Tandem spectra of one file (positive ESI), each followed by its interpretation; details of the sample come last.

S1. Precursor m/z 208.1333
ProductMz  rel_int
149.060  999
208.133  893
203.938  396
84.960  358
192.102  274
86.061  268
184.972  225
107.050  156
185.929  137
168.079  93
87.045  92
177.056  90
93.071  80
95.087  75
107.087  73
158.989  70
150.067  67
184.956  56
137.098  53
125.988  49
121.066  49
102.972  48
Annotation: Ion C12H18NO2+, likely [M]+ of C12H18NO2; structure open. Confidence 0.75. Elutes at 98 s.
Peak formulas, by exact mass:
208.133 = precursor
192.102 = C11H14NO2+ (CH4 lost)
149.060 = C9H9O2+ (C3H9N lost)
121.066 = C8H9O+ (C4H9NO lost)
107.050 = C7H7O+ (C5H11NO lost)
95.087 = C7H11+ (C5H7NO2 lost)
93.071 = C7H9+ (C5H9NO2 lost)
87.045 = C4H7O2+ (C8H11N lost)

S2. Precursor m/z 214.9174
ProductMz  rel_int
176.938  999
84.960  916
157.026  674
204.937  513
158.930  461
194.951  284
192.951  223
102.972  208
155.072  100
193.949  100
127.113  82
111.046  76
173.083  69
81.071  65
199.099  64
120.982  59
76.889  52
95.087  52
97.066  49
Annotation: Likely inorganic or metal-containing ion. Confidence 0.80. Elutes at 113 s.

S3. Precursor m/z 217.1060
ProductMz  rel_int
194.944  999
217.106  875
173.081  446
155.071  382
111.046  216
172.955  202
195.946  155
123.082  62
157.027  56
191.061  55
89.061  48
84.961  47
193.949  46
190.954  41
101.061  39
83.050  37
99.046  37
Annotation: Tentative composition C9H14N4NaO+. The call may need more than this one scan. Elutes at 114 s.

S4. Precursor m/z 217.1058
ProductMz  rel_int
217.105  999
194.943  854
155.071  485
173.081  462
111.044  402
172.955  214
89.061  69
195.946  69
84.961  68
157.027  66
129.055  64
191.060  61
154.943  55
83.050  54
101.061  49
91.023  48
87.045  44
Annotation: Tentative composition C9H14N4NaO+. The call may need more than this one scan. Elutes at 139 s.

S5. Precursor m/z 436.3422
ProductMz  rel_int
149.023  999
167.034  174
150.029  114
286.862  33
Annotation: Ion C26H46NO4+, likely [M+NH4]+ of C26H42O4; structure open. Class: Benzene and substituted derivatives. Confidence 0.84. Elutes at 140 s.
Candidates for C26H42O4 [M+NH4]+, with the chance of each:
Dinonyl phthalate, CCCCCCCCCOC(=O)c1ccccc1C(=O)OCCCCCCCCC, p=10%
dinonan-2-yl benzene-1,3-dicarboxylate, CCCCCCCC(C)OC(=O)c1cccc(C(=O)OC(C)CCCCCCC)c1, p=3%
Di(2,6-dimethyl-4-heptyl) phthalate, CC(C)CC(CC(C)C)OC(=O)c1ccccc1C(=O)OC(CC(C)C)CC(C)C, p=3%
not listed, p=84%
Peak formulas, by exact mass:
167.034 = C8H7O4+
149.023 = C8H5O3+

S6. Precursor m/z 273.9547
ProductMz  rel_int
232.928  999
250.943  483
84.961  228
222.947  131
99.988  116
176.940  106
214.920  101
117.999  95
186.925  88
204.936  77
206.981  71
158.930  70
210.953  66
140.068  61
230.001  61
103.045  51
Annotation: Likely inorganic or metal-containing ion. Confidence 0.80. Elutes at 142 s.

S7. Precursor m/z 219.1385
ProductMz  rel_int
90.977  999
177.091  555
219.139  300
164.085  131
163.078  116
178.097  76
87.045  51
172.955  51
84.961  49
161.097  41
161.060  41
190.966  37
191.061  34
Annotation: The ion is C14H19O2+. This scan alone may not settle the call. Some main peaks are unassigned, so the spectrum may be mixed. Elutes at 162 s.

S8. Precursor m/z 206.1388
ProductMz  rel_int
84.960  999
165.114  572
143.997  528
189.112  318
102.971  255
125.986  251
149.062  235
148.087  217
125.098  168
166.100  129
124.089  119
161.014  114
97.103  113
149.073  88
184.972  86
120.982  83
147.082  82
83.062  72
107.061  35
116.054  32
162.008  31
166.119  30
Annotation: The ion is C9H20NO4+. Some main peaks are unassigned, so the spectrum may be mixed. Elutes at 169 s.

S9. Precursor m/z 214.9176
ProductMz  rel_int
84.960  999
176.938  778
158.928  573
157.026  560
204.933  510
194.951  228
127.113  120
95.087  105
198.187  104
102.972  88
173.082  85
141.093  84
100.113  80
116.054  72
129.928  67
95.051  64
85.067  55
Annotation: Likely inorganic or metal-containing ion. Confidence 0.80. Elutes at 177 s.

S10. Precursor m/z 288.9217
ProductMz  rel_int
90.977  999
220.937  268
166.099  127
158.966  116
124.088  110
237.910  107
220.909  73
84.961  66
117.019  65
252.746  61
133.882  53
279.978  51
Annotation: Likely inorganic or metal-containing ion. Confidence 0.80. Elutes at 181 s.

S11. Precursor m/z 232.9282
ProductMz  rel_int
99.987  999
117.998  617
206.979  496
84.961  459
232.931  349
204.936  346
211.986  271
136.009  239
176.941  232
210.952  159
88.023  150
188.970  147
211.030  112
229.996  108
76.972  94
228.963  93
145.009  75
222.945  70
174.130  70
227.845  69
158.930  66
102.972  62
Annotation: Likely inorganic or metal-containing ion. Confidence 0.80. Elutes at 195 s.

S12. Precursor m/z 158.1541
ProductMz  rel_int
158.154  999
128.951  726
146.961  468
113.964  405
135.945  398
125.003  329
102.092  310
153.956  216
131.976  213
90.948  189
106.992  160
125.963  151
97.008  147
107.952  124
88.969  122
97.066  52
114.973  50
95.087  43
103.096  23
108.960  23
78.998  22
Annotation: Tentative composition C9H20NO+. Some main peaks are unassigned, so the spectrum may be mixed. Elutes at 196 s.

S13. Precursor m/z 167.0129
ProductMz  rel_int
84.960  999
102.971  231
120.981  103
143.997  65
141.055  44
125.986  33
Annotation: Likely inorganic or metal-containing ion. Confidence 0.80. Elutes at 201 s.

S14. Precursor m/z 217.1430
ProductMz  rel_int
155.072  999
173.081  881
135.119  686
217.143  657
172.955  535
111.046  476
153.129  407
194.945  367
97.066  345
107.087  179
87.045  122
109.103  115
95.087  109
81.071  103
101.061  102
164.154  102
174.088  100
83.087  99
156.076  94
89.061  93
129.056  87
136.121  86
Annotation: The ion is C11H21O4+. This scan alone may not settle the call. Elutes at 216 s.

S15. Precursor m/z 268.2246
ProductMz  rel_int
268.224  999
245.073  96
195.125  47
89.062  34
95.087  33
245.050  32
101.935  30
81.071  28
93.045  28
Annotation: The ion is C14H31NNaO2+. This ion alone may not settle the call. Elutes at 222 s.

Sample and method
Mass spectrometer: Q Exactive
Study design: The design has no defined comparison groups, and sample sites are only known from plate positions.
Sample: method: Q Exactive, data-dependent MS/MS; run type: blank
Title: Wide MS Course Human Habitat Group 1
Accession: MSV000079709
